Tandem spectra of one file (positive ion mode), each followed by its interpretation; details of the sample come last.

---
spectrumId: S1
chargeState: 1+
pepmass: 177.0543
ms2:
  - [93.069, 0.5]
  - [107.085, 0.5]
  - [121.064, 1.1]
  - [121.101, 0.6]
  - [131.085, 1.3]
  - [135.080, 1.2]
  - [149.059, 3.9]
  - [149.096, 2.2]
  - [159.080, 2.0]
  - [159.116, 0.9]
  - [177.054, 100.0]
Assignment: Ion formula C10H9O3+; adduct and structure open. This scan alone may not settle the call. RT 277 s.

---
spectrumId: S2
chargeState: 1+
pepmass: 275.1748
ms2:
  - [173.071, 1.7]
  - [174.054, 6.9, "C10H8NO2+"]
  - [191.081, 20.6, "C10H11N2O2+"]
  - [213.090, 1.6]
  - [215.069, 2.8]
  - [215.106, 1.7, "C14H15O2+"]
  - [217.122, 1.2, "C14H17O2+"]
  - [229.049, 1.5]
  - [229.084, 2.4]
  - [229.120, 2.8]
  - [233.080, 2.0]
  - [243.064, 1.4]
  - [247.060, 1.2]
  - [247.096, 2.0]
  - [247.133, 1.3]
  - [257.077, 3.0]
  - [257.113, 3.2]
  - [275.174, 100.0, "C16H23N2O2+ precursor"]
Assignment: Likely formula C16H22N2O2 ([M+H]+, ion C16H23N2O2+). This scan alone may not settle the call. Estimated probability 0.80. RT 278 s.

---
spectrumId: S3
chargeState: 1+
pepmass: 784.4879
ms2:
  - [87.044, 22.5, "C4H7O2+"]
  - [89.059, 100.0, "C4H9O2+"]
  - [107.070, 9.9, "C4H11O3+"]
  - [131.070, 7.2, "C6H11O3+"]
  - [133.085, 97.3, "C6H13O3+"]
  - [177.111, 16.8, "C8H17O4+"]
Assignment: Likely HO-PEG17-OH, OCCOCCOCCOCCOCCOCCOCCOCCOCCOCCOCCOCCOCCOCCOCCOCCOCCO (C34H70O18, [M+NH4]+). Estimated probability 0.87. RT 279 s.
Structure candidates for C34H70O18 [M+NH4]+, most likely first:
- HO-PEG17-OH, OCCOCCOCCOCCOCCOCCOCCOCCOCCOCCOCCOCCOCCOCCOCCOCCOCCO, p=0.87
- other, p=0.13

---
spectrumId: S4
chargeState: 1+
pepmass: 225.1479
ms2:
  - [99.044, 92.4, "C5H7O2+"]
  - [107.085, 29.1, "C8H11+"]
  - [109.064, 20.9, "C7H9O+"]
  - [109.101, 26.8, "C8H13+"]
  - [121.101, 16.2, "C9H13+"]
  - [123.080, 19.4, "C8H11O+"]
  - [147.117, 17.1, "C11H15+"]
  - [149.096, 28.1, "C10H13O+"]
  - [163.072, 73.9]
  - [165.090, 22.4, "C10H13O2+"]
  - [165.127, 34.4, "C11H17O+"]
  - [167.106, 69.0, "C10H15O2+"]
  - [179.106, 21.0, "C11H15O2+"]
  - [183.137, 100.0, "C11H19O2+"]
  - [189.127, 18.4, "C13H17O+"]
  - [193.084, 19.0]
  - [207.101, 32.6]
  - [207.137, 33.5, "C13H19O2+"]
Assignment: Likely formula C13H20O3 ([M+H]+, ion C13H21O3+). Estimated probability 0.76. RT 281 s.

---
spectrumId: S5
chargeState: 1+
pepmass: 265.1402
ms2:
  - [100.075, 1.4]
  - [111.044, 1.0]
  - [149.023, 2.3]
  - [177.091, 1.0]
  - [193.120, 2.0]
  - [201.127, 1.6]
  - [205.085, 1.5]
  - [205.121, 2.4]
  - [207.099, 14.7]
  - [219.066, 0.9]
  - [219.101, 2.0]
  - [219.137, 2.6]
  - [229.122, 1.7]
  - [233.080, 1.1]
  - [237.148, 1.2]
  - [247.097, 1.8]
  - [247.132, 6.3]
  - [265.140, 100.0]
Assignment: Ion formula probably C13H22NaO4+. The call may need more than this one scan. RT 281 s.

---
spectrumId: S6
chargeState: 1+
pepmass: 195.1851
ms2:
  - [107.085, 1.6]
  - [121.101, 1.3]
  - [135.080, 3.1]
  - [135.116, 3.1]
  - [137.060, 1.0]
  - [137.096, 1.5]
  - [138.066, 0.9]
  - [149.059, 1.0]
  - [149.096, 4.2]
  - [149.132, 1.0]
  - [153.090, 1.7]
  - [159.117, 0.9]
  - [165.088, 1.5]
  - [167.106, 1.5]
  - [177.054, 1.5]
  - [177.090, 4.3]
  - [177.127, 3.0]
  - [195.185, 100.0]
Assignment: By mass alone: 149.132 C11H17+, 135.116 C10H15+, 121.101 C9H13+, 107.085 C8H11+. No confident formula. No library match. RT 285 s.

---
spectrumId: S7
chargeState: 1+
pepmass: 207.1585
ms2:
  - [57.070, 4.8, "C4H9+"]
  - [83.085, 6.0, "C6H11+"]
  - [89.059, 100.0, "C4H9O2+"]
  - [101.095, 17.4, "C6H13O+"]
  - [107.070, 9.7, "C4H11O3+"]
  - [133.085, 25.7, "C6H13O3+"]
  - [145.122, 6.5, "C8H17O2+"]
  - [147.080, 4.1]
  - [147.116, 5.9]
  - [149.095, 4.8]
  - [151.075, 4.1]
  - [151.096, 19.8, "C6H15O4+"]
  - [161.095, 7.2]
  - [161.132, 7.5]
  - [165.091, 5.5]
  - [179.106, 4.2]
  - [189.090, 7.6]
  - [189.126, 11.8]
Assignment: Tentatively Triethylene glycol monobutyl ether, CCCCOCCOCCOCCO (C10H22O4, [M+H]+). Class: Organooxygen compounds. Estimated probability 0.64. RT 286 s.
Structure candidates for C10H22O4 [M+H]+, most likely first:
- Triethylene glycol monobutyl ether, CCCCOCCOCCOCCO, p=0.64
- other, p=0.36

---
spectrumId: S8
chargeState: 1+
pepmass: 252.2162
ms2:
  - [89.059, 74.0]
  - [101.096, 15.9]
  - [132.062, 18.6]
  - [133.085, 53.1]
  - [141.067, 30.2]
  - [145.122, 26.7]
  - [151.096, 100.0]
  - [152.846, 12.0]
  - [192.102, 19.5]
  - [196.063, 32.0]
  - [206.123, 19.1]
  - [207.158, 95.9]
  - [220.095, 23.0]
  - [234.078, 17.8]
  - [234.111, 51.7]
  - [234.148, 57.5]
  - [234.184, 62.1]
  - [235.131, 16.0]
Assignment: Likely formula C12H26O4 ([M+NH4]+, ion C12H30NO4+). RT 286 s.

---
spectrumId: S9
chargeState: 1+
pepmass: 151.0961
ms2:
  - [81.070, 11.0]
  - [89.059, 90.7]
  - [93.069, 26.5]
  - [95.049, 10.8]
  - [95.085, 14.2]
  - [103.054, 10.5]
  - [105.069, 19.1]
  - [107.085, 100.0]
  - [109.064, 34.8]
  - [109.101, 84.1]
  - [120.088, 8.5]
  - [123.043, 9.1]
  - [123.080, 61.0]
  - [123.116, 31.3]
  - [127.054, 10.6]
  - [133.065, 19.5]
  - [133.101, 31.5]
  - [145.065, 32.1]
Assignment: Ion formula C6H15O4+; adduct and structure open. This scan alone may not settle the call. RT 288 s.

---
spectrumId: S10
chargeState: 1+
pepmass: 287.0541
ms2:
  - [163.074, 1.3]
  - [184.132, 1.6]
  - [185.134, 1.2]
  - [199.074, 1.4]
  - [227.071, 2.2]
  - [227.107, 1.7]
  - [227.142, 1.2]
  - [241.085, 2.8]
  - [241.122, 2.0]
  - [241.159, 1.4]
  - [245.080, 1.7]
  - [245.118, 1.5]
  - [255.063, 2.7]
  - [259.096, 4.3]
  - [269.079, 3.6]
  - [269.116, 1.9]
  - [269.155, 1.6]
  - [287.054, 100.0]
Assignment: No confident formula. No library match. RT 292 s.

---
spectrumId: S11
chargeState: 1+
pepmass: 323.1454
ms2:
  - [153.052, 1.0, "C6H10NaO3+"]
  - [193.084, 1.1]
  - [195.099, 0.9, "C9H16NaO3+"]
  - [207.099, 1.5, "C10H16NaO3+"]
  - [215.142, 0.9]
  - [245.116, 0.9, "C15H17O3+"]
  - [259.132, 1.4]
  - [261.145, 2.4, "C14H22NaO3+"]
  - [263.090, 1.2]
  - [263.125, 3.7, "C13H20NaO4+"]
  - [277.142, 1.9]
  - [279.120, 1.0, "C13H20NaO5+"]
  - [287.127, 1.2]
  - [287.163, 1.0]
  - [291.120, 2.6, "C14H20NaO5+"]
  - [305.136, 7.0, "C15H22NaO5+"]
  - [305.173, 1.9]
  - [323.146, 100.0, "C15H24NaO6+ precursor"]
Assignment: Ion formula probably C15H24NaO6+. This scan alone may not settle the call. Estimated probability 0.86. RT 293 s.

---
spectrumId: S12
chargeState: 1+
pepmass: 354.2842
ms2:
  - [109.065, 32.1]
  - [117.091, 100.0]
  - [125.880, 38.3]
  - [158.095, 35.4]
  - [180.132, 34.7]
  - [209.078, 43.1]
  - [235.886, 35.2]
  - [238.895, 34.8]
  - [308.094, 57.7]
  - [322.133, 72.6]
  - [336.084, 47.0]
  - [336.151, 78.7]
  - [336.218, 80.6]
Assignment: Ion formula C17H40NO6+; adduct and structure open. This scan alone may not settle the call. RT 299 s.

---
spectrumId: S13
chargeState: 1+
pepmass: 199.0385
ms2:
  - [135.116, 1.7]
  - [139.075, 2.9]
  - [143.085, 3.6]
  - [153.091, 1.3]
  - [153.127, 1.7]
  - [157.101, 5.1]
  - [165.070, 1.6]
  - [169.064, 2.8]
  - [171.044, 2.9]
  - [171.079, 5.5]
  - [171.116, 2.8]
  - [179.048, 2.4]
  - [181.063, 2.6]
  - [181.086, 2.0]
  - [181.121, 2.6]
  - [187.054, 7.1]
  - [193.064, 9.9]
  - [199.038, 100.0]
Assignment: Losses from the precursor: CO to 171.044. No confident formula. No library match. RT 304 s.

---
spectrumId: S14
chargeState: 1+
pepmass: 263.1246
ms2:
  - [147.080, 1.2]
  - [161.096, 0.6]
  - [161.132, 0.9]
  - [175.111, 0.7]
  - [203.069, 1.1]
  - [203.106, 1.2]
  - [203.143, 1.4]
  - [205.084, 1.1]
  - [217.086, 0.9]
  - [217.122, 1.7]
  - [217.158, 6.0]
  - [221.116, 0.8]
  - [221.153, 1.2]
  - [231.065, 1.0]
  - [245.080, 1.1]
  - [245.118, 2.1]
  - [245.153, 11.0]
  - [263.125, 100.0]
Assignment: Ion formula C13H20NaO4+; adduct and structure open. Another ion of the same compound would help confirm this. RT 308 s.

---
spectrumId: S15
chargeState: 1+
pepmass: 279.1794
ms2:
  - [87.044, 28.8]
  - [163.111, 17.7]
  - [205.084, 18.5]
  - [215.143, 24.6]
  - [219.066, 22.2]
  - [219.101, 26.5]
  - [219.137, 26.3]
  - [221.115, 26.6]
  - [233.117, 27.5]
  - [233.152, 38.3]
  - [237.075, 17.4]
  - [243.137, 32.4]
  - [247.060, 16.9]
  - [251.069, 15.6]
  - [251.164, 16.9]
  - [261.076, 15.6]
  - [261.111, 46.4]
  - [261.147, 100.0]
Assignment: Ion formula C13H27O6+; adduct and structure open. This scan alone may not settle the call. RT 317 s.

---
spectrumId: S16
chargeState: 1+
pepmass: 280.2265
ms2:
  - [62.957, 1.0]
  - [152.169, 1.2]
  - [155.079, 1.0]
  - [163.824, 1.1]
  - [167.074, 2.1]
  - [178.072, 1.1]
  - [191.090, 1.3]
  - [203.186, 1.0]
  - [216.008, 1.1]
  - [232.946, 1.0]
  - [238.217, 1.2, "C15H28NO+"]
  - [248.200, 11.5, "C16H26NO+"]
  - [255.717, 1.2]
  - [256.763, 1.0]
  - [265.711, 1.1]
  - [280.226, 100.0, "C17H30NO2+ precursor"]
Assignment: Ion formula probably C17H30NO2+. Estimated probability 0.81. RT 322 s.

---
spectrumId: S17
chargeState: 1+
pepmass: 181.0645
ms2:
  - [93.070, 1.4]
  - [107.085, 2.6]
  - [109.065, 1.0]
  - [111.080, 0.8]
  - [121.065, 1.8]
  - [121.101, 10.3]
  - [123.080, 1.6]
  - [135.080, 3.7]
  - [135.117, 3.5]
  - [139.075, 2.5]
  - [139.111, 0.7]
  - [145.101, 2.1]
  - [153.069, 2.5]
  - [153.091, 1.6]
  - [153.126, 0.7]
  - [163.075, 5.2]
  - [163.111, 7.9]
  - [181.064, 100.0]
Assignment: Ion formula C13H9O+; adduct and structure open. May be an in-source fragment. RT 326 s.

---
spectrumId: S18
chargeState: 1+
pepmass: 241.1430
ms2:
  - [123.080, 16.2, "C8H11O+"]
  - [127.075, 38.3, "C7H11O2+"]
  - [177.127, 44.2, "C12H17O+"]
  - [181.086, 15.9, "C10H13O3+"]
  - [181.122, 41.7, "C11H17O2+"]
  - [185.095, 20.0]
  - [195.081, 18.1]
  - [195.117, 16.1]
  - [195.138, 17.6, "C12H19O2+"]
  - [199.076, 17.7]
  - [205.122, 98.8, "C13H17O2+"]
  - [213.053, 25.8]
  - [213.089, 40.6]
  - [213.128, 16.6]
  - [223.077, 19.4]
  - [223.112, 25.1]
  - [223.133, 100.0, "C13H19O3+"]
  - [241.141, 56.8, "C13H21O4+ precursor"]
Assignment: Likely formula C13H20O4 ([M+H]+, ion C13H21O4+). Estimated probability 0.78. RT 326 s.

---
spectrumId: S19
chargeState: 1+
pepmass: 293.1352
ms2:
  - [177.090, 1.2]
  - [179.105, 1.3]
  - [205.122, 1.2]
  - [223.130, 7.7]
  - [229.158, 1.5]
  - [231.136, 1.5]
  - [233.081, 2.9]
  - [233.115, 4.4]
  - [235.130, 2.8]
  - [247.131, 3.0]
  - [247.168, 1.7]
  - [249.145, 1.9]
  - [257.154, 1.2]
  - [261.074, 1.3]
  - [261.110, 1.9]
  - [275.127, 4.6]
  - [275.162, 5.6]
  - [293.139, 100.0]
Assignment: Losses from the precursor: CH4O to 261.110, CO2 to 249.145, CH2O2 to 247.131, C2H4O2 to 233.115. No confident formula. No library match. RT 329 s.

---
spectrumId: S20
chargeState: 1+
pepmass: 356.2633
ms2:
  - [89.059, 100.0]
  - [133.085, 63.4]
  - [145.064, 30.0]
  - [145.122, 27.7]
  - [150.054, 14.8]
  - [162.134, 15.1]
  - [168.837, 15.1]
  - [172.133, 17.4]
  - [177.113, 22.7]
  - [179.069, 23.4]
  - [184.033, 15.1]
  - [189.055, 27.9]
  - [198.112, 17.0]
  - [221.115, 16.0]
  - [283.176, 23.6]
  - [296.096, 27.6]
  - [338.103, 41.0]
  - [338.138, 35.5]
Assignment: Ion formula C16H38NO7+; adduct and structure open. This scan alone may not settle the call. RT 333 s.

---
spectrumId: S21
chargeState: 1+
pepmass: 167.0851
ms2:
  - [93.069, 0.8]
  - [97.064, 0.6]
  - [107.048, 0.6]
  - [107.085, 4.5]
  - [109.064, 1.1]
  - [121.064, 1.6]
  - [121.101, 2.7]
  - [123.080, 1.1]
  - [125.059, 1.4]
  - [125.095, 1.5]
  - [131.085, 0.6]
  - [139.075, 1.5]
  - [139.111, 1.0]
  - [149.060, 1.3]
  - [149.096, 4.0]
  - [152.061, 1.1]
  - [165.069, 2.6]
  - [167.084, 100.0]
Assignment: Ion formula probably C13H11+. May be an in-source fragment. RT 333 s.

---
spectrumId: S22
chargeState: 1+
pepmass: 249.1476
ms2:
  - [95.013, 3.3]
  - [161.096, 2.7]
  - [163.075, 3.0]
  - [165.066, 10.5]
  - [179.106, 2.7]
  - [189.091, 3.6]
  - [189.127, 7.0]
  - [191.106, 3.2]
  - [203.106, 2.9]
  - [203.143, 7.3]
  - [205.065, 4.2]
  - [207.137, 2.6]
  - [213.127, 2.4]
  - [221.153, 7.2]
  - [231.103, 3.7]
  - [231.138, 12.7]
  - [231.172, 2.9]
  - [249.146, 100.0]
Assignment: Losses from the precursor: H2O to 231.138, CO to 221.153, CH2O2 to 203.143, C2H4O2 to 189.127. By mass alone: 95.013 C5H3O2+. No confident formula. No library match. RT 334 s.

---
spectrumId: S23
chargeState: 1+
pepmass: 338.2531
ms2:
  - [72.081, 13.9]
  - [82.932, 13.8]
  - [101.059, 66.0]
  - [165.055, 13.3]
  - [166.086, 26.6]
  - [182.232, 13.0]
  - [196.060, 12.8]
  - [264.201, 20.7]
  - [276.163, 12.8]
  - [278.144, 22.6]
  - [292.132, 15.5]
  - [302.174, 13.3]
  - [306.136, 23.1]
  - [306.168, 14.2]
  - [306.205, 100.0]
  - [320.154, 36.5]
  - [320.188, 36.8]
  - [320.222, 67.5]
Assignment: Ion formula probably C16H36NO6+. Another ion of the same compound would help confirm this. RT 339 s.

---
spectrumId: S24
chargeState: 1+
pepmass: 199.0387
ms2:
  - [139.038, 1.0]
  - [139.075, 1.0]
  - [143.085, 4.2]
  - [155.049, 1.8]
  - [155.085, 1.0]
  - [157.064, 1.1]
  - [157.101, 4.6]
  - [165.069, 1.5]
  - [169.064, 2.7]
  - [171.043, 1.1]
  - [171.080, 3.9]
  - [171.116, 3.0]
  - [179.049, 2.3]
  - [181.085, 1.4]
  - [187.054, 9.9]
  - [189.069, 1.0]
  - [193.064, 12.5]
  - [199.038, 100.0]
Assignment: Losses from the precursor: CO2 to 155.049. No confident formula. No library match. RT 340 s.

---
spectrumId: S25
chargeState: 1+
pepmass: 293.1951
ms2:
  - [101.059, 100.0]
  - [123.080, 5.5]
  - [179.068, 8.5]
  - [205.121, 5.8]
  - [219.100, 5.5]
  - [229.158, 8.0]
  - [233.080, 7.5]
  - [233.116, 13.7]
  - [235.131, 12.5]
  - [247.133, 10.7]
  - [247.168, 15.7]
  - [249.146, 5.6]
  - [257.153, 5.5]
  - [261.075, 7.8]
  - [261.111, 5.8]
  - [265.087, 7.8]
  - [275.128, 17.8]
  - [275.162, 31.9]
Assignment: Ion formula C14H29O6+; adduct and structure open. RT 341 s.

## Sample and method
Source given for the study: environmental samples
Instrument: LTQ Orbitrap Elite
Material: aerosol
Setting: coastal air
Method: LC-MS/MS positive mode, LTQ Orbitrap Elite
Latitude and longitude as deposited: 32.63 N, 117.14 W
Title: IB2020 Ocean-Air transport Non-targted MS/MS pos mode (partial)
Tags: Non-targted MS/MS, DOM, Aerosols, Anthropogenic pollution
